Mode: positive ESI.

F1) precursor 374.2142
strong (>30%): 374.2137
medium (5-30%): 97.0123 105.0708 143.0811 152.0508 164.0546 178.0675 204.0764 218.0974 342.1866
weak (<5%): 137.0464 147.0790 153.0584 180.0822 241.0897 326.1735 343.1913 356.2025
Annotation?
Mass differences fit H2O to 356.2025, CH4O to 342.1866. Fragments with one fitting formula: 143.0811 C6H11N2O2+, 105.0708 C8H9+. No formula scored well. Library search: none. It comes off at 7.2 min.

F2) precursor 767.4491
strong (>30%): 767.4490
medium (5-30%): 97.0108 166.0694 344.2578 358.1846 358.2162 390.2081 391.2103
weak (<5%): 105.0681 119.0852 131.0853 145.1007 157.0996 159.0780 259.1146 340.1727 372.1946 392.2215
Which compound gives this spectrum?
Fragments with one fitting formula: 145.1007 C11H13+, 131.0853 C10H11+, 119.0852 C9H11+. No formula scored well. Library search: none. It comes off at 7.2 min.

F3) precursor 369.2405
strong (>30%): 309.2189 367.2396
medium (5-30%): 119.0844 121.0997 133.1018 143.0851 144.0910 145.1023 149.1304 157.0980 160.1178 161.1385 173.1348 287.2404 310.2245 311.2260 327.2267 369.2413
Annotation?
Ion C22H34NaO3+, likely [M+Na]+ of C22H34O3; structure open. Estimated probability 0.78. It comes off at 7.8 min.
Peaks: 309.2189 C20H30NaO+ (loss of C2H4O2); 143.0851 C11H11+; 133.1018 C10H13+; 119.0844 C9H11+

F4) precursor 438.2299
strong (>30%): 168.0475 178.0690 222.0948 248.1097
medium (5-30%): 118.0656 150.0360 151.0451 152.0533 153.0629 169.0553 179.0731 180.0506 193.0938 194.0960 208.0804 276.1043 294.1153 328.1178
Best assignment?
Fragments with one fitting formula: 118.0656 C8H8N+. No formula scored well. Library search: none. It comes off at 6.5 min.

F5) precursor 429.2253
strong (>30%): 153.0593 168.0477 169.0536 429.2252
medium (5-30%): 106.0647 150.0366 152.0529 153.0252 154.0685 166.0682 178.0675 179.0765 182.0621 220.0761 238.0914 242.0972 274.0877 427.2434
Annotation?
Fragments with one fitting formula: 106.0647 C7H8N+. No formula scored well. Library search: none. It comes off at 6.3 min.

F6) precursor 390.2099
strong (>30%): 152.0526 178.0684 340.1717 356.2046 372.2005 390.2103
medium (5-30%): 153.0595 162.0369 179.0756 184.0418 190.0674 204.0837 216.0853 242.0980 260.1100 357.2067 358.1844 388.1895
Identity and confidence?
Best ion formula, uncertain: C22H32NO3S+. Estimated probability 0.52. It comes off at 6.4 min.
Peaks: 390.2103 precursor; 372.2005 C22H30NO2S+ (loss of H2O); 358.1844 C21H28NO2S+ (loss of CH4O); 340.1717 C21H26NOS+ (loss of CH6O2); 260.1100 C15H18NOS+; 242.0980 C15H16NS+; 216.0853 C13H14NS+; 204.0837 C12H14NS+; 190.0674 C11H12NS+; 184.0418 C8H10NO2S+; 179.0756 C10H13NS+•; 178.0684 C10H12NS+; 162.0369 C9H8NS+

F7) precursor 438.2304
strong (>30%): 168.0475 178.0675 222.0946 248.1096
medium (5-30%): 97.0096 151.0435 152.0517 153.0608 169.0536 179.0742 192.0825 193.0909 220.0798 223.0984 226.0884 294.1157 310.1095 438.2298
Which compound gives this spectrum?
Formula candidates: C23H36NO5S+ (92% of fragment height). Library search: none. It comes off at 6.4 min.

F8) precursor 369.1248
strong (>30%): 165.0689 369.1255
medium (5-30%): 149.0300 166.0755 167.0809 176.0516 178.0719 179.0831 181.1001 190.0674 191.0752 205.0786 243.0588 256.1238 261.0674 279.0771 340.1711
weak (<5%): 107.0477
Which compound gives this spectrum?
[M+H]+ of C21H21O4P; a weak lead is Cc1ccc(OP(=O)(Oc2cccc(C)c2)Oc2cccc(C)c2)cc1 or something close to it. It comes off at 7.0 min.

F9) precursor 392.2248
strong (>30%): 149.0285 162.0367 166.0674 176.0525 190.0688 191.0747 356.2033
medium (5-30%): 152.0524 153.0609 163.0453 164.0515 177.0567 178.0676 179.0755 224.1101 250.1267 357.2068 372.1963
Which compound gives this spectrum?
Mass differences fit 2 H2O to 356.2033. Formula candidates: C22H34NO3S+ (89% of fragment height). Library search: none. It comes off at 6.8 min.

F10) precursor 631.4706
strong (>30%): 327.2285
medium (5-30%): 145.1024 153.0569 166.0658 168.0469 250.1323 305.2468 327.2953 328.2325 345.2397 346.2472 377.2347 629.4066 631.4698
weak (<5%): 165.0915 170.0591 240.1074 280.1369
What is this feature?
Best ion formula, uncertain: C40H64NaO4+. Estimated probability 0.72. It comes off at 8.1 min.
Peaks: 631.4698 precursor; 345.2397 C20H34NaO3+; 327.2285 C20H32NaO2+; 165.0915 C10H13O2+

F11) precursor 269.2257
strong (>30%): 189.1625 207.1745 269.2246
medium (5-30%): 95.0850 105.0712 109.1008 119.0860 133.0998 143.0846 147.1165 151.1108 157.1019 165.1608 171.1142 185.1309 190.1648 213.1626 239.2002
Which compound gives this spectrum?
Mass differences fit C4H8 to 213.1626. Fragments with one fitting formula: 157.1019 C12H13+, 147.1165 C11H15+, 119.0860 C9H11+, 109.1008 C8H13+, 95.0850 C7H11+. No formula scored well. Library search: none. It comes off at 7.3 min.

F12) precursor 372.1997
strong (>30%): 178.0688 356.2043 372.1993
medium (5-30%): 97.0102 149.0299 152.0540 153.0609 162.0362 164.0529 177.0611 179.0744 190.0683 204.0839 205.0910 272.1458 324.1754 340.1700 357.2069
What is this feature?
Best ion formula, uncertain: C22H30NO2S+. Estimated probability 0.57. It comes off at 6.4 min.
Structure candidates for C22H29NO2S [M+H]+, most likely first: 0.13 CC(=O)OC1CCC2C3CCC4=Cc5sncc5CC4(C)C3CCC12C; 0.07 COC1Cc2sccc2C2(CCN(CCCCc3ccccc3)CC2)O1; 0.03 C=S(CC(C)(C)C=O)c1ccc(N(C)C)cc1Cc1ccc(OC)cc1; 0.77 none of these
Peaks: 372.1993 precursor; 272.1458 C17H22NS+; 205.0910 C12H15NS+•; 204.0839 C12H14NS+; 190.0683 C11H12NS+; 178.0688 C10H12NS+; 177.0611 C10H11NS+•; 164.0529 C9H10NS+; 162.0362 C9H8NS+; 149.0299 C8H7NS+•; 97.0102 C5H5S+

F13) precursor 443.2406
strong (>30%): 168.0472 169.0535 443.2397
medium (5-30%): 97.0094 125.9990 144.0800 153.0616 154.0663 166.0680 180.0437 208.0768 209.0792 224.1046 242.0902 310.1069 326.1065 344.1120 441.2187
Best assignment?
Fragments with one fitting formula: 144.0800 C10H10N+. No formula scored well. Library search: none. It comes off at 6.6 min.

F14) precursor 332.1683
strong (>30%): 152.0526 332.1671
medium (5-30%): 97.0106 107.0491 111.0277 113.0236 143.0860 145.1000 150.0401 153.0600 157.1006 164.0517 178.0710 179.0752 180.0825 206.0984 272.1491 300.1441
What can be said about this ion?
Best ion formula, uncertain: C19H26NO2S+. Estimated probability 0.57. It comes off at 7.4 min.
Peaks: 332.1671 precursor; 206.0984 C12H16NS+; 179.0752 C10H13NS+•; 164.0517 C9H10NS+; 157.1006 C12H13+; 145.1000 C11H13+; 143.0860 C11H11+; 107.0491 C7H7O+; 97.0106 C5H5S+

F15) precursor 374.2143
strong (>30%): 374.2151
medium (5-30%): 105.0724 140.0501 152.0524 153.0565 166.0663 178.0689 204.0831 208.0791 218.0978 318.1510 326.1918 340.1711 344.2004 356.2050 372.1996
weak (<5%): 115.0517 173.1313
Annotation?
Mass differences fit H2O to 356.2050, C4H8 to 318.1510. Formula candidates: C22H32NO2S+ (77% of fragment height). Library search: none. It comes off at 6.6 min.

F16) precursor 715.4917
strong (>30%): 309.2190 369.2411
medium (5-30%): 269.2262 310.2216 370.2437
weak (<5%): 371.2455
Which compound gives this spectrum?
Best ion formula, uncertain: C44H68NaO6+. Likely class: Prenol lipids. Estimated probability 0.87. It comes off at 7.6 min.
Peaks: 269.2262 C20H29+

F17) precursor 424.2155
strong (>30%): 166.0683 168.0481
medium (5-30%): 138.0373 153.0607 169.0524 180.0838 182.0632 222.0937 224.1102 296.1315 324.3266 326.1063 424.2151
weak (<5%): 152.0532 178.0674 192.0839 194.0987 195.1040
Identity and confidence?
Best ion formula, uncertain: C22H34NO5S+. This ion alone may not settle the call. Estimated probability 0.67. It comes off at 6.4 min.
Peaks: 424.2151 precursor; 326.1063 C15H20NO5S+ (loss of C7H14); 296.1315 C15H22NO3S+; 224.1102 C12H18NOS+; 222.0937 C12H16NOS+; 194.0987 C11H16NS+; 192.0839 C11H14NS+; 182.0632 C9H12NOS+; 180.0838 C10H14NS+; 178.0674 C10H12NS+; 138.0373 C7H8NS+

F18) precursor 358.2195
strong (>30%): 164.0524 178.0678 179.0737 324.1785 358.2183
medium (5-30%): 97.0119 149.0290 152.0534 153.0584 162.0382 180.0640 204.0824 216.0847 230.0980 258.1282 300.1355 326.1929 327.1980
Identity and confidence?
Best ion formula, uncertain: C22H32NOS+. Estimated probability 0.56. It comes off at 8.4 min.
Structure candidates for C22H31NOS [M+H]+, most likely first: 0.12 C=CCC(CCC=CC=CCCC=Cc1csc(C2CC2C)n1)OC (in silico); 0.88 none of these
Peaks: 358.2183 precursor; 326.1929 C21H28NS+ (loss of CH4O); 324.1785 C21H26NS+ (loss of CH6O); 216.0847 C13H14NS+; 179.0737 C13H9N+•; 178.0678 C10H12NS+; 164.0524 C9H10NS+; 162.0382 C9H8NS+; 149.0290 C8H7NS+•

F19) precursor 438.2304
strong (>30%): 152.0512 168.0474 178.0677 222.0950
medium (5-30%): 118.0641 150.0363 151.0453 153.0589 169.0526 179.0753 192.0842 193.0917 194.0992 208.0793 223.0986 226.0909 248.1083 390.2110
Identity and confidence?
Formula candidates: C23H36NO5S+ (97% of fragment height). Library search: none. It comes off at 6.4 min.

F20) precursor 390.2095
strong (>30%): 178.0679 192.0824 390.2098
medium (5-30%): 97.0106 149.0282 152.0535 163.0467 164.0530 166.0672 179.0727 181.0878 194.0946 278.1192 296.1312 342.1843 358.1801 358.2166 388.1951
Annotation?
Best ion formula, uncertain: C22H32NO3S+. Estimated probability 0.54. It comes off at 7.2 min.
Structure candidates for C22H31NO3S [M+H]+, most likely first: 0.10 CC(=Cc1csc(C)n1)C1CC2OC2CC=CCCCCCCCC(=O)O1; 0.05 CC1CCC(C(=O)N(c2cc(C#CC(C)(C)C)sc2C(=O)O)C(C)C)CC1; 0.04 CC(=Cc1csc(C)n1)C1CCC(=O)CCCCCCC=CCCOC1=O; 0.81 none of these
Peaks: 390.2098 precursor; 296.1312 C15H22NO3S+ (loss of C7H10); 278.1192 C15H20NO2S+; 194.0946 C11H14O3+•; 181.0878 C13H11N+•; 178.0679 C10H12NS+; 164.0530 C9H10NS+; 149.0282 C8H7NS+•; 97.0106 C5H5S+

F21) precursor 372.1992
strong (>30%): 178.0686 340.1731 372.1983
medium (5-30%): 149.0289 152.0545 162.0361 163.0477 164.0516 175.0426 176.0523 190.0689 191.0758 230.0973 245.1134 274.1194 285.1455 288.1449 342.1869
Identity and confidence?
Mass differences fit CH2O to 342.1869, CH4O to 340.1731. No formula scored well. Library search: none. It comes off at 6.9 min.

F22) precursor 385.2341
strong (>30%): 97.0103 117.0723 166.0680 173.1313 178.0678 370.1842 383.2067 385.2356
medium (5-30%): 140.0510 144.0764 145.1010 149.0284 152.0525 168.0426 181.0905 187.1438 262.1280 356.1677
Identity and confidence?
Fragments with one fitting formula: 145.1010 C11H13+. No formula scored well. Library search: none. It comes off at 6.4 min.

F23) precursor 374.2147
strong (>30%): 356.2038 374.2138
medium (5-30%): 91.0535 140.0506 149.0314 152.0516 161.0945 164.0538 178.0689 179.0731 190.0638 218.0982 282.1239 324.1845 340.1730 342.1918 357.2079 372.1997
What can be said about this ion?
Mass differences fit H2O to 356.2038. Fragments with one fitting formula: 91.0535 C7H7+. Possible markers: 91.0535 (benzyl or tropylium). No formula scored well. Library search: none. It comes off at 6.5 min.

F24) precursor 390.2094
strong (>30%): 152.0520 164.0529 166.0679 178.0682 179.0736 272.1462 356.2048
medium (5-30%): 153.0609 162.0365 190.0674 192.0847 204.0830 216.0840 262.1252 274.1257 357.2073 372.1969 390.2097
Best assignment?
Best ion formula, uncertain: C22H32NO3S+. Estimated probability 0.54. It comes off at 6.6 min.
Peaks: 390.2097 precursor; 372.1969 C22H30NO2S+ (loss of H2O); 274.1257 C16H20NOS+; 272.1462 C17H22NS+; 262.1252 C15H20NOS+; 216.0840 C13H14NS+; 204.0830 C12H14NS+; 192.0847 C11H14NS+; 190.0674 C11H12NS+; 179.0736 C7H15O3S+; 178.0682 C10H12NS+; 164.0529 C9H10NS+; 162.0365 C9H8NS+

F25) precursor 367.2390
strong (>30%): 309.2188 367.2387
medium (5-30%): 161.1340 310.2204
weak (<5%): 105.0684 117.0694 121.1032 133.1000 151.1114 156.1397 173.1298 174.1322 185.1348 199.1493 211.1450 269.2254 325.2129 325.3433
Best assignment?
Fragments with one fitting formula: 117.0694 C9H9+. No formula scored well. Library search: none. It comes off at 7.7 min.

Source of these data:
Species: Cyanobacteria
MS platform: maXis
Study: Cyanobacteria Plate 32 33 34
Keywords: cyanobacterial extracts
MassIVE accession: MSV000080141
